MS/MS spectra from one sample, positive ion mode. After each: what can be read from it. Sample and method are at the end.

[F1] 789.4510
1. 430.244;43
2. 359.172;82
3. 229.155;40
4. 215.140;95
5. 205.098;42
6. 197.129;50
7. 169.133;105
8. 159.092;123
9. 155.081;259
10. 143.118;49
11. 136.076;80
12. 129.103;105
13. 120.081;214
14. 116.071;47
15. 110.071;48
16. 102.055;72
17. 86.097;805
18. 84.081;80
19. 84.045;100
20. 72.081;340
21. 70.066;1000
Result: Small ions: 159.092 C10H11N2+, 136.076 C8H10NO+, 129.103 C6H13N2O+, 102.055 C4H8NO2+, 86.097 C5H12N+, 84.081 C5H10N+, 84.045 C4H6NO+, 72.081 C4H10N+, 70.066 C4H8N+. Often a marker: 86.097 (leucine or isoleucine immonium), 70.066 (proline immonium); isomers are possible. It comes off at 2.9 min.

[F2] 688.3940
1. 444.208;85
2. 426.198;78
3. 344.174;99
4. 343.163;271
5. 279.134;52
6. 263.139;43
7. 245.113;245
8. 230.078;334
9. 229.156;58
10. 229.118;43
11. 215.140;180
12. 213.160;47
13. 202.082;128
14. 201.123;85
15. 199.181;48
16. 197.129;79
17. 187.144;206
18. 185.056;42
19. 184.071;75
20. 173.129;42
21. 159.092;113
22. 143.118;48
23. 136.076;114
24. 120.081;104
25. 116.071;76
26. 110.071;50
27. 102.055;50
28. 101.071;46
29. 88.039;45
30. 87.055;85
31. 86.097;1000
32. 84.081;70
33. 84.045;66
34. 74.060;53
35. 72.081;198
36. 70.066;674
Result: Small ions: 159.092 C10H11N2+, 136.076 C8H10NO+, 116.071 C5H10NO2+, 110.071 C5H8N3+, 102.055 C4H8NO2+, 87.055 C3H7N2O+, 86.097 C5H12N+, 84.081 C5H10N+, 84.045 C4H6NO+, 74.060 C3H8NO+, 72.081 C4H10N+, 70.066 C4H8N+. Often a marker: 70.066 (proline immonium); isomers are possible. It comes off at 2.8 min.

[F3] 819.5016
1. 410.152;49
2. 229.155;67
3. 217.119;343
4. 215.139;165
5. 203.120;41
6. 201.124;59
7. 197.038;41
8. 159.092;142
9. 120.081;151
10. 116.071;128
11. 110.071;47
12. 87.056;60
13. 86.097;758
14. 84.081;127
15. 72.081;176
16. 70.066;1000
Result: Small ions: 159.092 C10H11N2+, 116.071 C5H10NO2+, 87.056 C3H7N2O+, 86.097 C5H12N+, 84.081 C5H10N+, 72.081 C4H10N+, 70.066 C4H8N+. Often a marker: 86.097 (leucine or isoleucine immonium), 70.066 (proline immonium); isomers are possible. It comes off at 3.0 min.

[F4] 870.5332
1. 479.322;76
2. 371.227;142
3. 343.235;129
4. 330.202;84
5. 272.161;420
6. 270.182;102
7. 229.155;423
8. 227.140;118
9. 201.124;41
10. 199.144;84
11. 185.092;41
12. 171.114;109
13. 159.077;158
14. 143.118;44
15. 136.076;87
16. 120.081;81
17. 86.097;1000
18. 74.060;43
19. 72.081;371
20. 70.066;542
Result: Small ions: 136.076 C8H10NO+, 86.097 C5H12N+, 72.081 C4H10N+, 70.066 C4H8N+. Often a marker: 86.097 (leucine or isoleucine immonium), 70.066 (proline immonium); isomers are possible. It comes off at 2.9 min.

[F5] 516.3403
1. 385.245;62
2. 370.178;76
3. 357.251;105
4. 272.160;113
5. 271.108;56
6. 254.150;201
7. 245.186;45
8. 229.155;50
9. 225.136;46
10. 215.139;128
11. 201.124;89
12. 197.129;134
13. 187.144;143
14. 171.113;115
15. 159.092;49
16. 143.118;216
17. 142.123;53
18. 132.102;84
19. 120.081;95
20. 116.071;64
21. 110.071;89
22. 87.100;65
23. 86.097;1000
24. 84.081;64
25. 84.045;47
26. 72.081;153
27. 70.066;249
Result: Ion C24H46N5O7+, likely [M+H]+ of C24H45N5O7; structure open. Estimated probability 0.86. It comes off at 2.8 min.
Peaks: 70.066 = C4H8N+; 72.081 = C4H10N+; 84.045 = C4H6NO+; 84.081 = C5H10N+; 86.097 = C5H12N+; 110.071 = C5H8N3+; 116.071 = C5H10NO2+; 132.102 = C6H14NO2+; 142.123 = C8H16NO+; 143.118 = C7H15N2O+; 159.092 = C10H11N2+; 171.113 = C8H15N2O2+; 187.144 = C9H19N2O2+; 197.129 = C10H17N2O2+; 201.124 = C9H17N2O3+; 215.139 = C10H19N2O3+; 229.155 = C11H21N2O3+; 245.186 = C12H25N2O3+; 254.150 = C12H20N3O3+; 271.108 = C15H15N2O3+; 272.160 = C12H22N3O4+; 357.251 = C17H33N4O4+; 385.245 = C18H33N4O5+

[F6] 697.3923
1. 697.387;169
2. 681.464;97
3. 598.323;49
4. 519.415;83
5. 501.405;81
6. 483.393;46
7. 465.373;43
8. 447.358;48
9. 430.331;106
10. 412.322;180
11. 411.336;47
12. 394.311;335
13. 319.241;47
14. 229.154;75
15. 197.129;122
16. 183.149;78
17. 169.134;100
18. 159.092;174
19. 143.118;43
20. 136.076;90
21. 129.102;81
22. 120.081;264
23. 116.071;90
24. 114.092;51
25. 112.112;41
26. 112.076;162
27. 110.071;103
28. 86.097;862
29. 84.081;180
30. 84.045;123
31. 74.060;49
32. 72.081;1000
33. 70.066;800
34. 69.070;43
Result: Small ions: 159.092 C10H11N2+, 129.102 C6H13N2O+, 116.071 C5H10NO2+, 114.092 C6H12NO+, 112.076 C6H10NO+, 110.071 C5H8N3+, 86.097 C5H12N+, 84.081 C5H10N+, 84.045 C4H6NO+, 72.081 C4H10N+, 70.066 C4H8N+. Often a marker: 159.092 (tryptophan immonium), 86.097 (leucine or isoleucine immonium), 84.081 (lysine or pipecolate immonium); isomers are possible. Ranked ion formulas (unconfirmed): C35H57N2O12+ 0.10. It comes off at 2.9 min.

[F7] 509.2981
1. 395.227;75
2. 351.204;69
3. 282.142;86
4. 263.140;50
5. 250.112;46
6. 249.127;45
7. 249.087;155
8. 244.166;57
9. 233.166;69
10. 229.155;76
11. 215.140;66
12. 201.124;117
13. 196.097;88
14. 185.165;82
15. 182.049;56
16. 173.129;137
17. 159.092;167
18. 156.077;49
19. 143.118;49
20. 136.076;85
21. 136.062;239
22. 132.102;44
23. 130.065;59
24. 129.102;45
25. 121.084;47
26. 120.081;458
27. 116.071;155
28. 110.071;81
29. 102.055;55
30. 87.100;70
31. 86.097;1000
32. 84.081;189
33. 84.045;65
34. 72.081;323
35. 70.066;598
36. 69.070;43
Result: Small ions: 159.092 C10H11N2+, 136.076 C8H10NO+, 136.062 C5H6N5+, 130.065 C9H8N+, 116.071 C5H10NO2+, 110.071 C5H8N3+, 102.055 C4H8NO2+, 86.097 C5H12N+, 84.081 C5H10N+, 84.045 C4H6NO+, 72.081 C4H10N+, 70.066 C4H8N+. Often a marker: 159.092 (tryptophan immonium), 136.062 (protonated adenine), 84.081 (lysine or pipecolate immonium); isomers are possible. It comes off at 2.8 min.

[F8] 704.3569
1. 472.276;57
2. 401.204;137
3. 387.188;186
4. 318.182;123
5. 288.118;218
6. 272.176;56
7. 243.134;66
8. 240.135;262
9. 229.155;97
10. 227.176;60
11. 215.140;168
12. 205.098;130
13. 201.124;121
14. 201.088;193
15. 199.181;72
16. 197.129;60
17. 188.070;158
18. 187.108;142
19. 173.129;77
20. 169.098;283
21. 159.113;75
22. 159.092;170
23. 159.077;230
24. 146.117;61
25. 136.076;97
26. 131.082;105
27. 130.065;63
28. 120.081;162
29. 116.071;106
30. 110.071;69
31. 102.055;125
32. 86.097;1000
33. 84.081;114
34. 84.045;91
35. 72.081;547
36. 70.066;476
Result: Ion C33H50N7O10+, likely [M+H]+ of C33H49N7O10; structure open. Estimated probability 0.78. It comes off at 2.7 min.
Peaks: 70.066 = C4H8N+; 72.081 = C4H10N+; 84.045 = C4H6NO+; 84.081 = C5H10N+; 86.097 = C5H12N+; 102.055 = C4H8NO2+; 110.071 = C5H8N3+; 116.071 = C5H10NO2+; 130.065 = C9H8N+; 131.082 = C5H11N2O2+; 136.076 = C8H10NO+; 146.117 = C7H16NO2+; 159.077 = C6H11N2O3+; 159.092 = C10H11N2+; 159.113 = C7H15N2O2+; 169.098 = C8H13N2O2+; 173.129 = C8H17N2O2+; 187.108 = C8H15N2O3+; 188.070 = C11H10NO2+; 197.129 = C10H17N2O2+; 199.181 = C11H23N2O+; 201.124 = C9H17N2O3+; 205.098 = C11H13N2O2+; 215.140 = C10H19N2O3+; 227.176 = C12H23N2O2+; 229.155 = C11H21N2O3+; 240.135 = C11H18N3O3+; 272.176 = C16H22N3O+; 288.118 = C11H18N3O6+; 318.182 = C17H24N3O3+; 387.188 = C16H27N4O7+; 401.204 = C17H29N4O7+; 472.276 = C21H38N5O7+

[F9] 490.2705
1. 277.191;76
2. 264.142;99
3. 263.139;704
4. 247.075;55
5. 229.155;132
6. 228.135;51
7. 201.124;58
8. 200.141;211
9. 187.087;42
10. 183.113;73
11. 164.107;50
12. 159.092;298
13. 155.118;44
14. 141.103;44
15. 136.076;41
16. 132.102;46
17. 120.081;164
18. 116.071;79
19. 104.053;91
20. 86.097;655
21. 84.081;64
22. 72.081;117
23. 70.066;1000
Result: Small ions: 159.092 C10H11N2+, 116.071 C5H10NO2+, 86.097 C5H12N+, 84.081 C5H10N+, 72.081 C4H10N+, 70.066 C4H8N+. Often a marker: 159.092 (tryptophan immonium), 86.097 (leucine or isoleucine immonium), 70.066 (proline immonium); isomers are possible. Ranked ion formulas (unconfirmed): C29H36N3O4+ 0.34. It comes off at 2.7 min.

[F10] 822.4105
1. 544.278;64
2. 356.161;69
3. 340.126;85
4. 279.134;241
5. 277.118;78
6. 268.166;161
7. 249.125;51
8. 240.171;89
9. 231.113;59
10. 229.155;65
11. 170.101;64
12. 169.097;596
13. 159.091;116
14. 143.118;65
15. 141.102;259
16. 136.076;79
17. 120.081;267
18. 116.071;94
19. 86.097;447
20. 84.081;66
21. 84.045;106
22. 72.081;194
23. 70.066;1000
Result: Small ions: 169.097 C8H13N2O2+, 159.091 C10H11N2+, 143.118 C7H15N2O+, 141.102 C7H13N2O+, 116.071 C5H10NO2+, 86.097 C5H12N+, 84.081 C5H10N+, 84.045 C4H6NO+, 72.081 C4H10N+, 70.066 C4H8N+. Often a marker: 86.097 (leucine or isoleucine immonium), 70.066 (proline immonium); isomers are possible. It comes off at 2.8 min.

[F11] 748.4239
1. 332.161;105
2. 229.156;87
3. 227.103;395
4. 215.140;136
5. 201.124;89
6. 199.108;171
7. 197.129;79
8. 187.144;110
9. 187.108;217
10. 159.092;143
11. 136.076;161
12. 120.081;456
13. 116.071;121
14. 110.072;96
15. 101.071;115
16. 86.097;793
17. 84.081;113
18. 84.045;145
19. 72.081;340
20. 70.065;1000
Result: Ion formula probably C36H58N7O10+. Estimated probability 0.58. It comes off at 2.8 min.
Peaks: 70.065 = C4H8N+; 72.081 = C4H10N+; 84.045 = C4H6NO+; 84.081 = C5H10N+; 86.097 = C5H12N+; 101.071 = C4H9N2O+; 110.072 = C5H8N3+; 116.071 = C5H10NO2+; 136.076 = C8H10NO+; 159.092 = C10H11N2+; 187.108 = C8H15N2O3+; 187.144 = C9H19N2O2+; 197.129 = C10H17N2O2+; 199.108 = C9H15N2O3+; 201.124 = C9H17N2O3+; 215.140 = C10H19N2O3+; 229.156 = C11H21N2O3+

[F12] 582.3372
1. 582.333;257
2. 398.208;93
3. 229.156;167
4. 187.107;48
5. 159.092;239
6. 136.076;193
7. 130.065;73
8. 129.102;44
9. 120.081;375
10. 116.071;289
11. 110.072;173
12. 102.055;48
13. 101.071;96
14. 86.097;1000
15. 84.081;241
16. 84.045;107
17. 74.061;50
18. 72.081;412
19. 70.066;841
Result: Small ions: 159.092 C10H11N2+, 136.076 C8H10NO+, 130.065 C9H8N+, 116.071 C5H10NO2+, 101.071 C4H9N2O+, 86.097 C5H12N+, 84.081 C5H10N+, 84.045 C4H6NO+, 72.081 C4H10N+, 70.066 C4H8N+. Often a marker: 159.092 (tryptophan immonium), 136.076 (tyrosine immonium), 86.097 (leucine or isoleucine immonium); isomers are possible. Ranked ion formulas (unconfirmed): C29H48N3O9+ 0.08. It comes off at 2.8 min.

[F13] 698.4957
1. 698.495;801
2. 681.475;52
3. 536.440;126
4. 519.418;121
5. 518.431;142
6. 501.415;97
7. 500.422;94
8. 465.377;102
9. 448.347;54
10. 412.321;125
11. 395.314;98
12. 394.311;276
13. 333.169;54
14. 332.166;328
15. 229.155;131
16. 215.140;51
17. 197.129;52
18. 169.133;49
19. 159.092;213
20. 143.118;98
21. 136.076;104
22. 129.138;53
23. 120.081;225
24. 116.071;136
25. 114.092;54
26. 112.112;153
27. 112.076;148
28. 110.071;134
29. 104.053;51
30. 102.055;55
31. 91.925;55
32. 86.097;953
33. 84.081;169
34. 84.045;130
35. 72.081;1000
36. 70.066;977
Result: Mass differences fit C6H12O6 to 518.431. Small ions: 159.092 C10H11N2+, 143.118 C7H15N2O+, 136.076 C8H10NO+, 129.138 C7H17N2+, 116.071 C5H10NO2+, 114.092 C6H12NO+, 112.112 C7H14N+, 112.076 C6H10NO+, 110.071 C5H8N3+, 102.055 C4H8NO2+, 86.097 C5H12N+, 84.081 C5H10N+, 84.045 C4H6NO+, 72.081 C4H10N+, 70.066 C4H8N+. Often a marker: 159.092 (tryptophan immonium), 86.097 (leucine or isoleucine immonium), 84.081 (lysine or pipecolate immonium); isomers are possible. Ranked ion formulas (unconfirmed): C37H68N3O9+ 0.14. It comes off at 3.0 min.

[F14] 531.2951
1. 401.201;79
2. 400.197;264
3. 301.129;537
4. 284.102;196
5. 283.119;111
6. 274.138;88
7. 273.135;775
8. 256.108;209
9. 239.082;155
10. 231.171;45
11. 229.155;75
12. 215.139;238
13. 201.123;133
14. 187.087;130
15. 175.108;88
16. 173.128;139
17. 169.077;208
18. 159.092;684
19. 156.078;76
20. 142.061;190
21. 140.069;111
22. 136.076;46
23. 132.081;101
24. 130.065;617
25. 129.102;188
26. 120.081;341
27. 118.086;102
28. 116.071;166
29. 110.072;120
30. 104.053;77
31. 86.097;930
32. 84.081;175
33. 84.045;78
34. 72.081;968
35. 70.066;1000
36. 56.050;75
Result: Ion C26H39N6O6+, likely [M+H]+ of C26H38N6O6; structure open. Estimated probability 0.80. It comes off at 3.0 min.
Ranked candidates for C26H38N6O6 [M+H]+: CCC(C)C(NC(=O)C(NC(=O)C(Cc1c[nH]c2ccccc12)NC(=O)C(N)CC(N)=O)C(C)C)C(=O)O (in silico) (7%); CC(C)CC(NC(=O)C(NC(=O)C(Cc1c[nH]c2ccccc12)NC(=O)C(N)CC(N)=O)C(C)C)C(=O)O (in silico) (4%); something else (89%)
Peaks: 56.050 = C3H6N+; 70.066 = C4H8N+; 72.081 = C4H10N+; 84.045 = C4H6NO+; 84.081 = C5H10N+; 86.097 = C5H12N+; 110.072 = C5H8N3+; 116.071 = C5H10NO2+; 118.086 = C5H12NO2+; 129.102 = C6H13N2O+; 130.065 = C9H8N+; 132.081 = C9H10N+; 136.076 = C8H10NO+; 140.069 = C5H8N4O+•; 142.061 = C5H8N3O2+; 156.078 = C6H10N3O2+; 159.092 = C10H11N2+; 169.077 = C11H9N2+; 173.128 = C8H17N2O2+; 175.108 = C7H15N2O3+; 187.087 = C11H11N2O+; 201.123 = C9H17N2O3+; 215.139 = C10H19N2O3+; 229.155 = C11H21N2O3+; 231.171 = C11H23N2O3+; 239.082 = C14H11N2O2+; 256.108 = C14H14N3O2+; 284.102 = C15H14N3O3+; 301.129 = C15H17N4O3+; 400.197 = C20H26N5O4+

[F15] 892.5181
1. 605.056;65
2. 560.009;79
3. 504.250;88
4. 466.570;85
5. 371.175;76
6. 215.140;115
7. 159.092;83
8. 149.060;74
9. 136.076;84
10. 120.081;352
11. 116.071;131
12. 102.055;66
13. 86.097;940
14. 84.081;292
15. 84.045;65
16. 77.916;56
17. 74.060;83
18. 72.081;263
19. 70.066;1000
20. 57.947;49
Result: Ion formula probably C47H70N7O10+. Estimated probability 0.70. It comes off at 2.9 min.
Peaks: 70.066 = C4H8N+; 72.081 = C4H10N+; 74.060 = C3H8NO+; 84.045 = C4H6NO+; 84.081 = C5H10N+; 86.097 = C5H12N+; 102.055 = C4H8NO2+; 116.071 = C5H10NO2+; 136.076 = C8H10NO+; 149.060 = C9H9O2+; 159.092 = C10H11N2+; 215.140 = C10H19N2O3+; 371.175 = C24H23N2O2+; 504.250 = C29H34N3O5+

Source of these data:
Sample origin: Mus musculus
Acquired on: QExactive
This injection: material: feces; time: 2 weeks; strain: DBA/2J
Dataset: Mouse Paroxetine administration
Repository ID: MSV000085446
